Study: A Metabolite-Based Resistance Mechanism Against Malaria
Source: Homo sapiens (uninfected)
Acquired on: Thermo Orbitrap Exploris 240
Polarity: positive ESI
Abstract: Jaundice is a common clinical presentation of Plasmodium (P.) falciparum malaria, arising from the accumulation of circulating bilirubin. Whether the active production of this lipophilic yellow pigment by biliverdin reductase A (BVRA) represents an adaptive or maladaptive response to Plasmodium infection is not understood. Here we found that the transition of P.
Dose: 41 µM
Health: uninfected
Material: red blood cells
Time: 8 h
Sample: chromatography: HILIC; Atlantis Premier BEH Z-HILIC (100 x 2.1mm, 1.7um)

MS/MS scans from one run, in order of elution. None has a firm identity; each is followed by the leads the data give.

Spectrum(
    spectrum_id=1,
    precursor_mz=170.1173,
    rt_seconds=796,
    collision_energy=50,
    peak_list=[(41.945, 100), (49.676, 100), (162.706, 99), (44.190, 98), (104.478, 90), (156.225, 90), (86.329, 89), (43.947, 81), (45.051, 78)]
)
Ion formula C9H16NO2+; adduct and structure open. Some main peaks are unassigned, so the spectrum may be mixed.

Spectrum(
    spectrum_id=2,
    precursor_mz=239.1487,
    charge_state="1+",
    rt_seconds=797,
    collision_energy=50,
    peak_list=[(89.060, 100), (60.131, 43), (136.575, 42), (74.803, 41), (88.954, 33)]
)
Ion formula C10H23O6+; adduct and structure open. A better scan would help confirm this. Some main peaks are unassigned, so the spectrum may be mixed.

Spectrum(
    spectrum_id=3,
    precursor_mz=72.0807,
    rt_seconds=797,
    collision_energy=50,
    peak_list=[(72.081, 100, "C4H10N+ precursor"), (55.054, 33, "C4H7+ (loss of NH3)"), (44.049, 10, "C2H6N+ (loss of C2H4)"), (51.356, 8), (50.148, 7)]
)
C4H10N+; most likely C4H9N as [M+H]+. No structure assigned. Estimated probability 0.88.
Chance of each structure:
- Pyrrolidine, C1CCNC1 as [M+H]+ (0.22)
- 1-aminobutan-2-ol, CCC(O)CN as [M+H-H2O]+ (0.03)
- none of these (0.75)

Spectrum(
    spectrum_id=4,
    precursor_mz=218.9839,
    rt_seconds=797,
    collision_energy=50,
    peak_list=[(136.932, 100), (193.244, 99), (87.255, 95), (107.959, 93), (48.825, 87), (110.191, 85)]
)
Reads as inorganic or metal-containing ion. A better scan would help confirm this. Estimated probability 0.78.

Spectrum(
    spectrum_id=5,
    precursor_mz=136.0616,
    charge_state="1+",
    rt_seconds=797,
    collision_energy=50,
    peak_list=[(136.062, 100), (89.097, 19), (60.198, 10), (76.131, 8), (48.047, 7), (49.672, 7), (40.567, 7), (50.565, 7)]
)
Ion formula C5H6N5+; adduct and structure open. A better scan would help confirm this.

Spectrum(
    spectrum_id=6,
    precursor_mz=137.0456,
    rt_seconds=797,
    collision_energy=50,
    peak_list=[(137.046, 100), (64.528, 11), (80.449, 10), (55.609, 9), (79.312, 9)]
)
Ion formula probably C5H5N4O+. A better scan would help confirm this.

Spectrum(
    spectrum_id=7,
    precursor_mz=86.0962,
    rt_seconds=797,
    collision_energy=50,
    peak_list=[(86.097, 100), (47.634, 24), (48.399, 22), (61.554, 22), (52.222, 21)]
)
Ion formula C5H12N+; adduct and structure open. A better scan would help confirm this.

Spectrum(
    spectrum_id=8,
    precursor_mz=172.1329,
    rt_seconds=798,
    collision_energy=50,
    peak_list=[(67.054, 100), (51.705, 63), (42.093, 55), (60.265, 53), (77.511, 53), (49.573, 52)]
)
Ion formula C9H18NO2+; adduct and structure open. A better scan would help confirm this. Some main peaks are unassigned, so the spectrum may be mixed.

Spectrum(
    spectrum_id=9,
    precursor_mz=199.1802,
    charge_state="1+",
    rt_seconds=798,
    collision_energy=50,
    peak_list=[(74.097, 100, "C4H12N+"), (100.076, 28, "C5H10NO+ (loss of C6H13N)"), (61.818, 23)]
)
C11H23N2O+; most likely C11H22N2O as [M+H]+. No structure assigned. Likely class: Organic carbonic acids and derivatives. Estimated probability 0.89.
Chance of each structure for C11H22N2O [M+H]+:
- 3-cyclohexyl-1,1-diethylurea, CCN(CC)C(=O)NC1CCCCC1 (0.22)
- none of these (0.78)

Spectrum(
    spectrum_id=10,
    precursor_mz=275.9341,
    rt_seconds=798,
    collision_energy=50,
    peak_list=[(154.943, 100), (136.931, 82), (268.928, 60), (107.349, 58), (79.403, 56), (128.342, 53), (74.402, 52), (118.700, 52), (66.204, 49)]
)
Reads as inorganic or metal-containing ion. A better scan would help confirm this. Estimated probability 0.78.

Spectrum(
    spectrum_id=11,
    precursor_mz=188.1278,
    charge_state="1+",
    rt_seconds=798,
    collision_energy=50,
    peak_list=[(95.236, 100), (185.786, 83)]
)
Ion formula C9H18NO3+; adduct and structure open. A better scan would help confirm this. Some main peaks are unassigned, so the spectrum may be mixed.

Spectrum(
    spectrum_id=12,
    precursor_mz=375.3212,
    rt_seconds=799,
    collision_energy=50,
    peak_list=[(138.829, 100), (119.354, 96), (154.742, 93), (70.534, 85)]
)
Ion formula probably C20H43N2O4+. A better scan would help confirm this. Some main peaks are unassigned, so the spectrum may be mixed.

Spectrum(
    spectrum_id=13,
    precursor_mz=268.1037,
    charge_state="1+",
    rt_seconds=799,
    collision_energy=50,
    peak_list=[(136.062, 100, "C5H6N5+"), (184.719, 13), (106.630, 12), (123.098, 10)]
)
Ion formula C10H14N5O4+; adduct and structure open. A better scan would help confirm this. Estimated probability 0.95.
Chance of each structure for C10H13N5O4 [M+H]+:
- 2-(hydroxymethyl)-5-(2-imino-1H-purin-9-yl)oxolane-3,4-diol, N=c1nc2c(c[nH]1)ncn2C1OC(CO)C(O)C1O (0.14)
- Adenosine, Nc1ncnc2c1ncn2C1OC(CO)C(O)C1O (0.05)
- 2-(6-aminopurin-9-yl)oxane-3,4,5-triol, Nc1ncnc2c1ncn2C1OCC(O)C(O)C1O (0.04)
- none of these (0.77)

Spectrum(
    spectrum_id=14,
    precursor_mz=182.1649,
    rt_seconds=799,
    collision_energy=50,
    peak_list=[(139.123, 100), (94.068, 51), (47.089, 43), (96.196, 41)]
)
C10H20N3+; most likely C10H19N3 as [M+H]+. No structure assigned. Some main peaks are unassigned, so the spectrum may be mixed.

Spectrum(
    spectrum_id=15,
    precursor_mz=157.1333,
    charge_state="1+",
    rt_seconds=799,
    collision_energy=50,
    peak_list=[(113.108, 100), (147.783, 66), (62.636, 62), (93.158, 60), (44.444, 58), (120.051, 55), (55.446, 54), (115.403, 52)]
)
Ion formula C8H17N2O+; adduct and structure open. A better scan would help confirm this. Some main peaks are unassigned, so the spectrum may be mixed.

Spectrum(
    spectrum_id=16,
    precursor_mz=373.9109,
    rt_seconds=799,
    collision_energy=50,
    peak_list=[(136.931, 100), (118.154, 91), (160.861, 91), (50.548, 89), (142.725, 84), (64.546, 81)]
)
Reads as inorganic or metal-containing ion. A better scan would help confirm this. Estimated probability 0.78.
